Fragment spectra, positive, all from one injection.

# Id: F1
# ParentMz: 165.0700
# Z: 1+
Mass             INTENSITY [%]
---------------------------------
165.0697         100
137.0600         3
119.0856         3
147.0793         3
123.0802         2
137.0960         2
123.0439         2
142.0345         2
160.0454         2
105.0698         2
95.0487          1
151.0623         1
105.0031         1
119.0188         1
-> No confident match or formula. Retention time: 0.6 min.

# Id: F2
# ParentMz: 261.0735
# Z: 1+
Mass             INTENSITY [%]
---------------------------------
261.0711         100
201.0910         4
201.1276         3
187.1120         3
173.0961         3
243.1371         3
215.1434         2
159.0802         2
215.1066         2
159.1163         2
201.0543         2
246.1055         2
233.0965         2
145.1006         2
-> No annotation. Retention time: 11.4 min.

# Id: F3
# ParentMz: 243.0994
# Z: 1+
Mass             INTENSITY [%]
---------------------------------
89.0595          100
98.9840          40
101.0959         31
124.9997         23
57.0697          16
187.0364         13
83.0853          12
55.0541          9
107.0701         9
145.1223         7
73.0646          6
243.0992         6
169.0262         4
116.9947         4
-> Tentatively 2-(2-butoxyethoxy)ethyl dihydrogen phosphate, CCCCOCCOCCOP(=O)(O)O (C8H19O6P, [M+H]+). Likely class: Organic phosphoric acids and derivatives. Confidence 0.68. Retention time: 5.7 min.
Peaks:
- 243.0992 precursor
- 187.0364 C4H12O6P+ loss of C4H8
- 169.0262 C4H10O5P+ loss of C4H10O
- 145.1223 C8H17O2+ loss of H3PO4
- 124.9997 C2H6O4P+ loss of C6H14O2
- 107.0701 C4H11O3+ loss of C4H9O3P
- 101.0959 C6H13O+ loss of C2H7O5P
- 98.9840 H4O4P+ loss of C8H16O2
- 89.0595 C4H9O2+ loss of C4H11O4P
- 83.0853 C6H11+ loss of C2H9O6P
- 73.0646 C4H9O+ loss of C4H11O5P
- 57.0697 C4H9+ loss of C4H11O6P
- 55.0541 C4H7+ loss of C4H13O6P
Structure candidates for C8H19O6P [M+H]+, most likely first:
- 2-(2-butoxyethoxy)ethyl dihydrogen phosphate, CCCCOCCOCCOP(=O)(O)O, p=68%
- something else, p=32%

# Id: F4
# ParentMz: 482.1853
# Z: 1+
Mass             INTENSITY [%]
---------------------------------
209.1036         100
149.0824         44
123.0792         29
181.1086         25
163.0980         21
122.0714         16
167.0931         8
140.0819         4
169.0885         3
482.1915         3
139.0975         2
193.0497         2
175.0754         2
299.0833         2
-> Ranked ion formulas (unconfirmed): C24H28N5O4S+ 0.26. Fragments with one fitting formula: 167.0931 C7H11N4O+, 163.0980 C8H11N4+, 149.0824 C7H9N4+, 122.0714 C6H8N3+. Retention time: 7.6 min.

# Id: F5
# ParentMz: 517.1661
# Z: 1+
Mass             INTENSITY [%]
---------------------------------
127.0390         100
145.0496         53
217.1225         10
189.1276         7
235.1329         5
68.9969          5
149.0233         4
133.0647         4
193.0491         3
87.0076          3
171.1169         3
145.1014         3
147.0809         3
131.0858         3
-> Fragments with one fitting formula: 145.0496 C6H9O4+, 127.0390 C6H7O3+. Retention time: 11.4 min.

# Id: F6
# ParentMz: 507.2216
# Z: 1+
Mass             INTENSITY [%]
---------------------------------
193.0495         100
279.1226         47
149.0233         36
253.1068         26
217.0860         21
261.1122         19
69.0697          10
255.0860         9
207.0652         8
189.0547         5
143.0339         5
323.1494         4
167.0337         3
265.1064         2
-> Tentative composition C26H35O10+. Confidence 0.75. Retention time: 15.1 min.
Peaks:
- 279.1226 C15H19O5+
- 261.1122 C15H17O4+
- 255.0860 C12H15O6+
- 253.1068 C13H17O5+
- 217.0860 C13H13O3+
- 207.0652 C11H11O4+
- 193.0495 C10H9O4+
- 189.0547 C11H9O3+
- 149.0233 C8H5O3+
- 143.0339 C6H7O4+
- 69.0697 C5H9+

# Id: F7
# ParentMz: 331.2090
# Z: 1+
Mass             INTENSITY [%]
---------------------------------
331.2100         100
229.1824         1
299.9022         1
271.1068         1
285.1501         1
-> Composition C15H32NaO6+; not identified further. This ion alone may not settle the call. Retention time: 8.1 min.

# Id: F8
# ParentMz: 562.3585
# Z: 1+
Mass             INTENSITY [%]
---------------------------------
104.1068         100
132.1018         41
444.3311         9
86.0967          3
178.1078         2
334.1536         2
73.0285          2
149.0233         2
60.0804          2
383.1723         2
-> Ranked ion formulas (unconfirmed): C28H52NO10+ 0.84. Fragments with one fitting formula: 132.1018 C6H14NO2+, 104.1068 C5H14NO+. Retention time: 16.6 min.

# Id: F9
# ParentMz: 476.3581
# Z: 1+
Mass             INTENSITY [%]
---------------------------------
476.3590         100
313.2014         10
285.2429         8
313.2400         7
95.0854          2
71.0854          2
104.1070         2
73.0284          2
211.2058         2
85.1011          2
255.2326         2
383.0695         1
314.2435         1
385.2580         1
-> Ranked ion formulas (unconfirmed): C25H50NO7+ 0.13. Fragments with one fitting formula: 104.1070 C5H14NO+, 95.0854 C7H11+, 85.1011 C6H13+, 73.0284 C3H5O2+, 71.0854 C5H11+. Retention time: 16.3 min.

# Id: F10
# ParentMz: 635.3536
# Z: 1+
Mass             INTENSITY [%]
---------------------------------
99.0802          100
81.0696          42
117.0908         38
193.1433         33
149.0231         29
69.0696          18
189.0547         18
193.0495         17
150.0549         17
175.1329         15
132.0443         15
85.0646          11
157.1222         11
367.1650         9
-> Likely formula C33H50N2O10 ([M+H]+, ion C33H51N2O10+). Likely class: Benzene and substituted derivatives. Confidence 0.89. Retention time: 15.1 min.
Peaks:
- 193.1433 C9H21O4+
- 193.0495 C10H9O4+
- 189.0547 C11H9O3+
- 175.1329 C9H19O3+
- 157.1222 C9H17O2+
- 150.0549 C8H8NO2+
- 149.0231 C8H5O3+
- 132.0443 C8H6NO+
- 117.0908 C6H13O2+
- 99.0802 C6H11O+
- 85.0646 C5H9O+
- 81.0696 C6H9+
- 69.0696 C5H9+

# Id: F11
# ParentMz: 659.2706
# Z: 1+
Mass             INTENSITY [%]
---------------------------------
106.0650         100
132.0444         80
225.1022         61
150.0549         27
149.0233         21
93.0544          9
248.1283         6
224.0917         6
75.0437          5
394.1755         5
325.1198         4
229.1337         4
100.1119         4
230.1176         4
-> Likely formula C35H38N4O9 ([M+H]+, ion C35H39N4O9+). Likely class: Benzene and substituted derivatives. Confidence 0.89. Retention time: 12.5 min.
Peaks:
- 394.1755 C22H24N3O4+
- 248.1283 C14H18NO3+
- 229.1337 C14H17N2O+
- 225.1022 C14H13N2O+
- 224.0917 C11H14NO4+
- 150.0549 C8H8NO2+
- 149.0233 C8H5O3+
- 132.0444 C8H6NO+
- 106.0650 C7H8N+
- 100.1119 C6H14N+
- 93.0544 C3H9O3+
- 75.0437 C3H7O2+
Structure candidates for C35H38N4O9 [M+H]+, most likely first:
- O=C(Nc1ccc(Cc2ccc(NC(=O)OCC(O)CO)cc2)cc1)Nc1ccc(Cc2ccc(NC(=O)OCC(O)CO)cc2)cc1 (in silico), p=20%
- something else, p=80%

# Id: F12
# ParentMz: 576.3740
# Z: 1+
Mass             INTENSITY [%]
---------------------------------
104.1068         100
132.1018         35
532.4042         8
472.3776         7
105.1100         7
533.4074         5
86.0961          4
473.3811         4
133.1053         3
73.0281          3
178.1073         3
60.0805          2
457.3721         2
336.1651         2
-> Fragments with one fitting formula: 132.1018 C6H14NO2+, 104.1068 C5H14NO+. Retention time: 17.9 min.

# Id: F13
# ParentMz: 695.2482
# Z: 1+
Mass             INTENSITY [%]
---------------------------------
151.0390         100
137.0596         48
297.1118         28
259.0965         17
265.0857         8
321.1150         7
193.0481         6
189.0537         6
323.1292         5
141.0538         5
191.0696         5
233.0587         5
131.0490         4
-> Composition C40H39O11+; not identified further. A better scan would help confirm this. Confidence 0.93. Retention time: 14.4 min.
Peaks:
- 297.1118 C18H17O4+
- 265.0857 C17H13O3+
- 259.0965 C15H15O4+
- 233.0587 C16H9O2+
- 191.0696 C11H11O3+
- 189.0537 C11H9O3+
- 151.0390 C8H7O3+
- 141.0538 C7H9O3+
- 137.0596 C8H9O2+
- 131.0490 C9H7O+

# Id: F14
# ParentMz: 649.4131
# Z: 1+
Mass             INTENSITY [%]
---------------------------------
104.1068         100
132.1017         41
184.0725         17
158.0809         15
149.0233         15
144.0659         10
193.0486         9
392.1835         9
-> Tentative composition C31H62NaO12+. This ion alone may not settle the call. Retention time: 17.9 min.

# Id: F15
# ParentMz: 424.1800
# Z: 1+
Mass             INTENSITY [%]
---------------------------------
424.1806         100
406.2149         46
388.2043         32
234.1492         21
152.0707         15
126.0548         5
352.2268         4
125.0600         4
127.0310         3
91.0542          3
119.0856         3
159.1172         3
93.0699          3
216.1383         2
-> Neutral losses: HCl to 388.2043. Fragments with one fitting formula: 159.1172 C12H15+, 152.0707 C8H10NO2+, 126.0548 C6H8NO2+, 125.0600 C7H9O2+, 119.0856 C9H11+, 93.0699 C7H9+, 91.0542 C7H7+. Retention time: 8.6 min.

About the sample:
Source given for the study: environmental samples
Acquired on: Q Exactive
Preparation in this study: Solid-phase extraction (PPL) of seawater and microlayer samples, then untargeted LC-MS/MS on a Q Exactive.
Study design: Marine mesocosm experiment with a phytoplankton bloom, sampling dissolved organic matter, total organic matter, sea surface microlayer and filters over about six weeks. Runs are dated daily, so the design is a time course across sample types.
Material: total organic matter
Setting: seaspray mesocosm
Extract: solid-phase extraction (PPL)
Data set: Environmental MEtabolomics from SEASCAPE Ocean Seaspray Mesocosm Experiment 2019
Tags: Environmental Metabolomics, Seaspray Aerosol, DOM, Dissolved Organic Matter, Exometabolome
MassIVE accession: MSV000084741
